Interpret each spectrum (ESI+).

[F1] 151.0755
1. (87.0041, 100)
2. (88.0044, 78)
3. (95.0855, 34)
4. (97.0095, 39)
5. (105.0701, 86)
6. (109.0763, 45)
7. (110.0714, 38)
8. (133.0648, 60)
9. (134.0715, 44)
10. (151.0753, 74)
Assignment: Ion C9H11O2+, likely [M+H]+ of C9H10O2; structure open. It comes off at 10.5 min.

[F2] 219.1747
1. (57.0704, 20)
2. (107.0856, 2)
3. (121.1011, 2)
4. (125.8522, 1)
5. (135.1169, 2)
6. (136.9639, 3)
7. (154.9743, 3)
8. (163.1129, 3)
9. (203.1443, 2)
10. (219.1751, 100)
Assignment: Ion C15H23O+, likely [M+H]+ of C15H22O; structure open. A better scan would help confirm this. It comes off at 10.6 min.
Peaks:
57.0704 C4H9+
107.0856 C8H11+
121.1011 C9H13+
135.1169 C10H15+
219.1751 C15H23O+ precursor
Ranked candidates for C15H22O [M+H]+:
0.20 3,5-Di-tert-butylbenzaldehyde, CC(C)(C)c1cc(C=O)cc(C(C)(C)C)c1
0.09 C=C1C=C(C(C)(C)C)C(=O)C(C(C)(C)C)=C1
0.71 other

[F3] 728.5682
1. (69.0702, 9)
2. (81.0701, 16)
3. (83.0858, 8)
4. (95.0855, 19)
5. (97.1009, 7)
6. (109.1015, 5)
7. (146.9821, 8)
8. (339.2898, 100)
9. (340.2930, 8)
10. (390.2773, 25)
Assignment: No confident match or formula. It comes off at 10.7 min.

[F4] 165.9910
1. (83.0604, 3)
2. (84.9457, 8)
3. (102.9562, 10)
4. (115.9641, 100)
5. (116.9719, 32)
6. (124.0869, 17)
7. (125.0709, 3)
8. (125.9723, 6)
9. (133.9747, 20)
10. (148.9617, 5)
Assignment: Reads as inorganic or metal-containing ion. It comes off at 12.1 min.

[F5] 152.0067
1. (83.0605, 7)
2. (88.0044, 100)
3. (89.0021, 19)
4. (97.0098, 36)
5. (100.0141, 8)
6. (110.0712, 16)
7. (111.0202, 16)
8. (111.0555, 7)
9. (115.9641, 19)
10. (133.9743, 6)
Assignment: Unknown. It comes off at 12.1 min.

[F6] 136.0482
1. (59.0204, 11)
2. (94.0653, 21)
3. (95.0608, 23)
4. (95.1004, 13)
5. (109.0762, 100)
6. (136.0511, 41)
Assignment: Not annotated. It comes off at 12.4 min.

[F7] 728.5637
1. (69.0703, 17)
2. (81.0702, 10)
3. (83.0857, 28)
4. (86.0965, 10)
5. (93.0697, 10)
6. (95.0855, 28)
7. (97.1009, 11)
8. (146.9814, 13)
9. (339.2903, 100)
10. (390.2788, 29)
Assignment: Tentative formulas, best first: C41H78NO9+ 0.48. It comes off at 13.7 min.

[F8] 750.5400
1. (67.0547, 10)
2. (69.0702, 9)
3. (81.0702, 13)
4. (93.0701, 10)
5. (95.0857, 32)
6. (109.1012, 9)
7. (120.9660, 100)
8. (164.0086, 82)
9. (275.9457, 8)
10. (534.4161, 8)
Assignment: Composition C41H78NNaO7P+; not identified further. Class: Glycerophospholipids. It comes off at 13.7 min.
Peaks:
67.0547 C5H7+
69.0702 C5H9+
81.0702 C6H9+
93.0701 C7H9+
95.0857 C7H11+
109.1012 C8H13+
164.0086 C2H8NNaO4P+

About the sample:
Mass spectrometer: Q Exactive
Run type: blank
Project: ABX 3D Mouse Plates 22-28
